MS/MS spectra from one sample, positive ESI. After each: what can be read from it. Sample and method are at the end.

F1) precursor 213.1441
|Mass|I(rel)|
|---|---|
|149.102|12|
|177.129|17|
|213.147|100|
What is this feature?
Composition C10H22NaO3+; not identified further. This ion alone may not settle the call. Retention time: 240 s.

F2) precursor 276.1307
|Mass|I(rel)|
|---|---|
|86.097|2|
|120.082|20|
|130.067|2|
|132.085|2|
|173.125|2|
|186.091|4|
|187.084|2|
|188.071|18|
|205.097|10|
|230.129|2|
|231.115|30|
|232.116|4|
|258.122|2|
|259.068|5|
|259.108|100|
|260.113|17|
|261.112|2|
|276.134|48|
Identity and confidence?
Tentatively Cyclo(S-Phe-S-Gln), NC(=O)CCC1NC(=O)C(Cc2ccccc2)NC1=O or a related isomer (C14H17N3O3, [M+H]+). Class: Carboxylic acids and derivatives. (p = 0.62). Retention time: 126 s.
Structure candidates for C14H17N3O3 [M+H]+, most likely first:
Cyclo(S-Phe-S-Gln), NC(=O)CCC1NC(=O)C(Cc2ccccc2)NC1=O (0.62)
not listed (0.38)
Assigned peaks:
120.082: C8H10N+
186.091: C12H12NO+ (C2H6N2O2 lost)
188.071: C11H10NO2+ (C3H8N2O lost)
205.097: C11H13N2O2+ (C3H5NO lost)
231.115: C13H15N2O2+ (CH3NO lost)
259.108: C14H15N2O3+ (NH3 lost)
276.134: C14H18N3O3+ precursor

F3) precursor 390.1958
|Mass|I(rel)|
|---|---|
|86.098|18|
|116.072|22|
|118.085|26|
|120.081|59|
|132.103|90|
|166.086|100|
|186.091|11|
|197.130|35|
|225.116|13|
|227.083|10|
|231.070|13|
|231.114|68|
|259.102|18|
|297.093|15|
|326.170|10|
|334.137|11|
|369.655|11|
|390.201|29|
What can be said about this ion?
Precursor loses C4H8 to 334.137. Small ions: 120.081 C8H10N+, 118.085 C5H12NO2+, 116.072 C5H10NO2+, 86.098 C5H12N+. Retention time: 212 s.

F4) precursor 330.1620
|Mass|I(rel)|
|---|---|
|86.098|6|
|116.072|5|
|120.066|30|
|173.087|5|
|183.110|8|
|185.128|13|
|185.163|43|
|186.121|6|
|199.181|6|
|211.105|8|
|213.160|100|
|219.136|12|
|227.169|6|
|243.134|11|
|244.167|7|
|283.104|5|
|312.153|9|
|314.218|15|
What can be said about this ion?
Small ions: 86.098 C5H12N+. Formula candidates: C14H24N3O6+, score 0.16. Retention time: 94 s.

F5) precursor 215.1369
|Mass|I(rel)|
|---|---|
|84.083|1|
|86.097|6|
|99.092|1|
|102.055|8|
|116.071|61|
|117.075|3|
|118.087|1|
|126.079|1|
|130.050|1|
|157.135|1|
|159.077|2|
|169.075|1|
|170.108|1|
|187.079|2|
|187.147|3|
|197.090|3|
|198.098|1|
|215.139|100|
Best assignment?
Ion C10H19N2O3+, likely [M+H]+ of C10H18N2O3; structure open. (p = 0.87). Retention time: 52 s.
Assigned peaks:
86.097: C5H12N+
102.055: C4H8NO2+
116.071: C5H10NO2+ (C5H9NO lost)
215.139: C10H19N2O3+ precursor

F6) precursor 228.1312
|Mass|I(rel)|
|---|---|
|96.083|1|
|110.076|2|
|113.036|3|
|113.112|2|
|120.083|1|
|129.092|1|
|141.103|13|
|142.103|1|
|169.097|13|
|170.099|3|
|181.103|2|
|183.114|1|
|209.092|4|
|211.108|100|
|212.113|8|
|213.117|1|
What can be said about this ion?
Ion C10H18N3O3+, likely [M+H]+ of C10H17N3O3; structure open. (p = 0.86). Retention time: 78 s.
Structure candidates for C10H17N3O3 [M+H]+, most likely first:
Cordycedipeptide A, CCC(C)C1NC(=O)C(CC(N)=O)NC1=O (0.34)
CC(C)CC1NC(=O)C(CC(N)=O)NC1=O (0.12)
not listed (0.54)
Assigned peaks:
141.103: C7H13N2O+ (C3H5NO2 lost)
169.097: C8H13N2O2+ (C2H5NO lost)
211.108: C10H15N2O3+ (NH3 lost)

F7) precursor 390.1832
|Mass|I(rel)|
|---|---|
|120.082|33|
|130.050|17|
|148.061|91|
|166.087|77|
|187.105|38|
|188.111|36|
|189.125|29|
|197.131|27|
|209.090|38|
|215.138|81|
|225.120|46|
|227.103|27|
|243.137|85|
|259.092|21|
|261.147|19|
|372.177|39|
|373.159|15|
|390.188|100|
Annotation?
Precursor loses NH3 to 373.159, H2O to 372.177, C5H7NO3 to 261.147, C8H13NO5 to 187.105. Small ions: 120.082 C8H10N+. Retention time: 66 s.

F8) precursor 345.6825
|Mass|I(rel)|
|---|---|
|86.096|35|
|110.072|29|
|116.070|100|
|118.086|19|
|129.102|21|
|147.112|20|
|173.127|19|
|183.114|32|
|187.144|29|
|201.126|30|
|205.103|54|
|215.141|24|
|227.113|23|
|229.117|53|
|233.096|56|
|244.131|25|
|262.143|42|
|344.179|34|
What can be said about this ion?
Small ions: 118.086 C5H12NO2+, 116.070 C5H10NO2+, 86.096 C5H12N+. Retention time: 116 s.

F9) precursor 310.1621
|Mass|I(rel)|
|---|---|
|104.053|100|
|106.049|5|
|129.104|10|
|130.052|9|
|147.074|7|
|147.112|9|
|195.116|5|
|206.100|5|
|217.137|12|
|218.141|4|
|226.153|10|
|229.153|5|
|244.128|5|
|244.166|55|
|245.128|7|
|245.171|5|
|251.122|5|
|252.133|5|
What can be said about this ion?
Small ions: 147.112 C6H15N2O2+, 106.049 C3H8NO3+. Retention time: 154 s.

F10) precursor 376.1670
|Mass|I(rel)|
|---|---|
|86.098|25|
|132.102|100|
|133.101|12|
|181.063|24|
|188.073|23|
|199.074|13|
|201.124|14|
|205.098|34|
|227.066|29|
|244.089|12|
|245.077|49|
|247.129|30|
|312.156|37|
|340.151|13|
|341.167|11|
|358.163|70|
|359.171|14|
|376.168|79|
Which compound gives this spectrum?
Precursor loses 2 H2O to 340.151, CH2O2 + H2O to 312.156, C5H7NO3 to 247.129. Small ions: 86.098 C5H12N+. Retention time: 89 s.

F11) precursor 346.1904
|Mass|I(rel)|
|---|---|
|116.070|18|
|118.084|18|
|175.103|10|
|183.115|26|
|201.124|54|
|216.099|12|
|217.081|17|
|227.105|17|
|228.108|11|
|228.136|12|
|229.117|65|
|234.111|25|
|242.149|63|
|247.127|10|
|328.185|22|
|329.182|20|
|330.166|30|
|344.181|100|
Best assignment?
Precursor loses H2O to 328.185. Small ions: 116.070 C5H10NO2+. Retention time: 94 s.

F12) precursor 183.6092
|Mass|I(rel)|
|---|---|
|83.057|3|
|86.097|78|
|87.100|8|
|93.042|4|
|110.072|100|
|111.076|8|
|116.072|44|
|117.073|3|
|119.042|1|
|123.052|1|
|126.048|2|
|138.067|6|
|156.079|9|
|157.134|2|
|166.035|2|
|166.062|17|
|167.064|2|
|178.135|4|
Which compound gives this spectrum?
Not annotated. Retention time: 50 s.

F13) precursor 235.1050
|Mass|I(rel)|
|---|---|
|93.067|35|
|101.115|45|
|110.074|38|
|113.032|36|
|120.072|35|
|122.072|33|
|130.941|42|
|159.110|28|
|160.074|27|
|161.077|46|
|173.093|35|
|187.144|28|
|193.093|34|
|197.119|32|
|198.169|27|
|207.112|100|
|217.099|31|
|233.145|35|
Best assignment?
Best ion formula, uncertain: C12H15N2O3+. This scan alone may not settle the call. Retention time: 109 s.

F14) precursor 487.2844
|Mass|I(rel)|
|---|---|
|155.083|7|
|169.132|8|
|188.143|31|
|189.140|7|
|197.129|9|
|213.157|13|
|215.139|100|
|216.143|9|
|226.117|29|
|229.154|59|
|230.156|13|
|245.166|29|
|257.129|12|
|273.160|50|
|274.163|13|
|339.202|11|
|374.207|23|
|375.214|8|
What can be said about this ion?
Best ion formula, uncertain: C26H39N4O5+. (p = 0.75). Retention time: 231 s.
Assigned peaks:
155.083: C7H11N2O2+
188.143: C13H18N+
189.140: C12H17N2+
197.129: C10H17N2O2+
215.139: C10H19N2O3+
226.117: C10H16N3O3+
229.154: C11H21N2O3+
245.166: C15H21N2O+
257.129: C15H17N2O2+
273.160: C16H21N2O2+
339.202: C16H27N4O4+
374.207: C20H28N3O4+
375.214: C22H31O5+

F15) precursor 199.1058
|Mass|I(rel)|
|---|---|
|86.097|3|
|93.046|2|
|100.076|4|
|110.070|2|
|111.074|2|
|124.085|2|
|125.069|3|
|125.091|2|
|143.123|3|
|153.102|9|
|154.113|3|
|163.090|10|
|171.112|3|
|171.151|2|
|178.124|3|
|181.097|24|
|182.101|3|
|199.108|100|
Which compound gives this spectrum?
Best ion formula, uncertain: C9H15N2O3+. (p = 0.76). Retention time: 54 s.
Assigned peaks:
86.097: C5H12N+
93.046: C5H5N2+
100.076: C5H10NO+ (C4H5NO2 lost)
153.102: C8H13N2O+ (CH2O2 lost)
171.112: C8H15N2O2+ (CO lost)
181.097: C9H13N2O2+ (H2O lost)
199.108: C9H15N2O3+ precursor

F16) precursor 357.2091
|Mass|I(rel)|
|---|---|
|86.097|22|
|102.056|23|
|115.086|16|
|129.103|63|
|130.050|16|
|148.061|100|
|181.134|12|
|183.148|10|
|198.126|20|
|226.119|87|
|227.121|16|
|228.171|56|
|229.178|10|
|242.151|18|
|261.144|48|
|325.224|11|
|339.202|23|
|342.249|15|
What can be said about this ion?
Ion C16H29N4O5+, likely [M+H]+ of C16H28N4O5; structure open. (p = 0.90). Retention time: 144 s.
Structure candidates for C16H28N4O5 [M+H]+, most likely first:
Pro-Gln-Ile, CCC(C)C(NC(=O)C(CCC(N)=O)NC(=O)C1CCCN1)C(=O)O (0.16)
not listed (0.84)
Assigned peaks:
86.097: C5H12N+
102.056: C4H8NO2+
115.086: C5H11N2O+
129.103: C6H13N2O+
130.050: C5H8NO3+
148.061: C5H10NO4+
181.134: C10H17N2O+
183.148: C10H19N2O+
198.126: C14H16N+
226.119: C10H16N3O3+
228.171: C11H22N3O2+
242.151: C11H20N3O3+
261.144: C11H21N2O5+ (C5H8N2 lost)
339.202: C16H27N4O4+ (H2O lost)

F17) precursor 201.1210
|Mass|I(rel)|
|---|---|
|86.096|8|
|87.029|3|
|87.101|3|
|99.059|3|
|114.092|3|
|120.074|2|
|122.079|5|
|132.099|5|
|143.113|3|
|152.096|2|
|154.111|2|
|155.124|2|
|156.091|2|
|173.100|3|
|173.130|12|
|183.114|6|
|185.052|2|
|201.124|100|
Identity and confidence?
Best ion formula, uncertain: C9H17N2O3+. Retention time: 63 s.

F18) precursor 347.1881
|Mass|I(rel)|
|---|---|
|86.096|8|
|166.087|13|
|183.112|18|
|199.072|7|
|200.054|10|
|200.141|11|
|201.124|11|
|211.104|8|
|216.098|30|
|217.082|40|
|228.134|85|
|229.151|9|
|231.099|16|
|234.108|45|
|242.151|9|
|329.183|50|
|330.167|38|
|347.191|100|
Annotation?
Best ion formula, uncertain: C14H27N4O6+. (p = 0.73). Retention time: 56 s.
Structure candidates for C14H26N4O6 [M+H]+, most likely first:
Ile-Asn-Thr, CCC(C)C(N)C(=O)NC(CC(N)=O)C(=O)NC(C(=O)O)C(C)O (0.09)
Leu-Asn-Thr, CC(C)CC(N)C(=O)NC(CC(N)=O)C(=O)NC(C(=O)O)C(C)O (0.08)
COC(=O)C(CO)NC(=O)C(CC(N)=O)NC(=O)C(N)CC(C)C (in silico) (0.05)
not listed (0.78)
Assigned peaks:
86.096: C5H12N+
166.087: C9H12NO2+
183.112: C9H15N2O2+
199.072: C8H11N2O4+
201.124: C9H17N2O3+
211.104: C5H15N4O5+
216.098: C8H14N3O4+
217.082: C8H13N2O5+
228.134: C10H18N3O3+
231.099: C9H15N2O5+
234.108: C8H16N3O5+
242.151: C11H20N3O3+
329.183: C14H25N4O5+ (H2O lost)
330.167: C14H24N3O6+ (NH3 lost)
347.191: C14H27N4O6+ precursor

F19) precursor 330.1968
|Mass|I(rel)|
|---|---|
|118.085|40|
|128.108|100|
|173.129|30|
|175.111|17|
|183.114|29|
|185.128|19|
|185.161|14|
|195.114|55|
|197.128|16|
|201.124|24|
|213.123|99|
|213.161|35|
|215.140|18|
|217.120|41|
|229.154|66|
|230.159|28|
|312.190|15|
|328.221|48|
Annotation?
Ion C15H28N3O5+, likely [M+H]+ of C15H27N3O5; structure open. (p = 0.81). Retention time: 155 s.
Assigned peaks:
118.085: C5H12NO2+
128.108: C7H14NO+
173.129: C8H17N2O2+
175.111: C12H15O+
183.114: C9H15N2O2+
185.128: C9H17N2O2+
195.114: C10H15N2O2+
197.128: C10H17N2O2+
201.124: C9H17N2O3+
213.123: C10H17N2O3+
213.161: C11H21N2O2+
215.140: C10H19N2O3+
217.120: C9H17N2O4+
229.154: C11H21N2O3+
312.190: C15H26N3O4+ (H2O lost)

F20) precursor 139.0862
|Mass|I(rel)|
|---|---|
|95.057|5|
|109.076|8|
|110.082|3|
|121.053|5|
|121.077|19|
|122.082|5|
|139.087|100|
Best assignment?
Ion C7H11N2O+, likely [M+H]+ of C7H10N2O; structure open. (p = 0.90). Retention time: 88 s.
Structure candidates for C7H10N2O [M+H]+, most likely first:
2-(3-methylpyrazin-2-yl)ethanol, Cc1nccnc1CCO (0.30)
2-(6-methylpyrazin-2-yl)ethanol, Cc1cncc(CCO)n1 (0.21)
2-(5-methylpyrazin-2-yl)ethanol, Cc1cnc(CCO)cn1 (0.05)
3-(2-methyl-1H-imidazol-5-yl)prop-2-en-1-ol, Cc1ncc(C=CCO)[nH]1 (0.03)
not listed (0.41)
Assigned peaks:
109.076: C6H9N2+ (CH2O lost)
121.077: C7H9N2+ (H2O lost)
139.087: C7H11N2O+ precursor

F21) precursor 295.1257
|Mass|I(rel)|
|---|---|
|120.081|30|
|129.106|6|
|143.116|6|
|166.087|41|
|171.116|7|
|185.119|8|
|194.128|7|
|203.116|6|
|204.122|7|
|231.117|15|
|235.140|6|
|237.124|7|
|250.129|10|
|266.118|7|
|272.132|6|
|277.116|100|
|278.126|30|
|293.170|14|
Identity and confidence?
Precursor loses H2O to 277.116, C5H7NO3 to 166.087. Formula candidates: C12H20N2NaO5+, score 0.15. Retention time: 91 s.

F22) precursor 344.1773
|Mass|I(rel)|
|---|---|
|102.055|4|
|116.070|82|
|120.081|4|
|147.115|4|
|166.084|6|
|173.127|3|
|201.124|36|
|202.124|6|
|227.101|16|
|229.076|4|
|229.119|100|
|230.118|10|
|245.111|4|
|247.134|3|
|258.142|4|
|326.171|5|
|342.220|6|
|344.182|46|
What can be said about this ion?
Tentatively Val-Glu-Pro, CC(C)C(N)C(=O)NC(CCC(=O)O)C(=O)N1CCCC1C(=O)O or a related isomer (C15H25N3O6, [M+H]+). (p = 0.62). Retention time: 62 s.
Structure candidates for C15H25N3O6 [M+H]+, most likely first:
Val-Glu-Pro, CC(C)C(N)C(=O)NC(CCC(=O)O)C(=O)N1CCCC1C(=O)O (0.62)
Glu-Val-Pro, CC(C)C(NC(=O)C(N)CCC(=O)O)C(=O)N1CCCC1C(=O)O (0.07)
not listed (0.31)
Assigned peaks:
116.070: C5H10NO2+
120.081: C8H10N+
201.124: C9H17N2O3+
227.101: C10H15N2O4+
229.119: C10H17N2O4+
230.118: C14H16NO2+
245.111: C10H17N2O5+ (C5H9NO lost)
326.171: C15H24N3O5+ (H2O lost)
344.182: C15H26N3O6+ precursor

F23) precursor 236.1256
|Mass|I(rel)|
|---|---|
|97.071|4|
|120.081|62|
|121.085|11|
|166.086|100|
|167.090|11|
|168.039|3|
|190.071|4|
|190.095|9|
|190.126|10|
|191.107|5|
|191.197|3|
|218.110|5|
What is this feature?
[M+H]+ of C13H17NO3; best candidate, uncertain: Phe-C4:0, CCCC(=O)NC(Cc1ccccc1)C(=O)O. (p = 0.52). Retention time: 216 s.
Structure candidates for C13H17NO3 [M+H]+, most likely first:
Phe-C4:0, CCCC(=O)NC(Cc1ccccc1)C(=O)O (0.52)
2-(2-methylpropanoylamino)-3-phenylpropanoic acid, CC(C)C(=O)NC(Cc1ccccc1)C(=O)O (0.18)
not listed (0.30)
Assigned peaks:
120.081: C8H10N+
166.086: C9H12NO2+ (C4H6O lost)
191.107: C12H15O2+ (CH3NO lost)

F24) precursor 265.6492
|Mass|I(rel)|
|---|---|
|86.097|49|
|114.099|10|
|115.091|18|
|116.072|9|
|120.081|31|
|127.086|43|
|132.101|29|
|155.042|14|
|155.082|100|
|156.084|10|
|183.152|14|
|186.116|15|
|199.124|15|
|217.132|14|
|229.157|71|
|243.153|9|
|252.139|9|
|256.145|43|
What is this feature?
No annotation. Retention time: 199 s.

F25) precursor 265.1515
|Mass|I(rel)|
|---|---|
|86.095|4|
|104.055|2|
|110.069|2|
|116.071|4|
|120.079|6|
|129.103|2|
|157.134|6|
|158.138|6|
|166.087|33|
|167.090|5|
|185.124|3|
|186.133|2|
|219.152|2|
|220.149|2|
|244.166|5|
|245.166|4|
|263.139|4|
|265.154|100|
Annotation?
Formula candidates: C14H21N2O3+, score 0.58. If right, neutral C14H20N2O3, [M+H]+. If C14H21N2O3+: peaks explained: 219.152 C13H19N2O+, 166.087 C9H12NO2+, 157.134 C8H17N2O+, 129.103 C6H13N2O+, 116.071 C5H10NO2+, 86.095 C5H12N+. Retention time: 138 s.

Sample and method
Mass spectrometer: maXis
Preparation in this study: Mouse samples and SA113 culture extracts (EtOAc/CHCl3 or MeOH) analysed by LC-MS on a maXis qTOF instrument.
Study design: Mice with atopic dermatitis model samples grouped G1 to G4 were analysed by LC-MS, alongside cultures of Staphylococcus aureus SA113 extracted with different solvents. Blanks and a standard mix were run for quality control.
Extract: methanol
Run type: medium control
Strain: SA113
Dataset: Staphylococcus aureus SA113 - Mice atopic dermatitis experiments
